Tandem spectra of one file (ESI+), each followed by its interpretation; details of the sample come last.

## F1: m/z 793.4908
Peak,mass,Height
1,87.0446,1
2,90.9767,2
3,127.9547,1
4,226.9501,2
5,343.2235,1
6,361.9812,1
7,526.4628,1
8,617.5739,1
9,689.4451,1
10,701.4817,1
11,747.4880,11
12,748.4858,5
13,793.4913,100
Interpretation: Precursor loses CH2O2 to 747.4880. No confident formula. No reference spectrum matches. RT 641 s.

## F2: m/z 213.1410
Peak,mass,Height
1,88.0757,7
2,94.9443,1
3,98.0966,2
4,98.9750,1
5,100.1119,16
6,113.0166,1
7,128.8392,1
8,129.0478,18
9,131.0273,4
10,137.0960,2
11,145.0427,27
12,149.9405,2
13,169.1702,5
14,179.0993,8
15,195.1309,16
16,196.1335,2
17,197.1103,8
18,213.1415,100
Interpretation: Precursor loses H2O to 195.1309. No confident formula. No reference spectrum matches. RT 644 s.

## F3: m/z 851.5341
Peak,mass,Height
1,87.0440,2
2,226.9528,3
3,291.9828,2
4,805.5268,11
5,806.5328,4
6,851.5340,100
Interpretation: Precursor loses CH2O2 to 805.5268. No confident formula. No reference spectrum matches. RT 649 s.

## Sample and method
Instrument: Q Exactive
Method: positive mode
Run type: blank
Study: Marine DOM Hawaii K-Bay Survey
Accession: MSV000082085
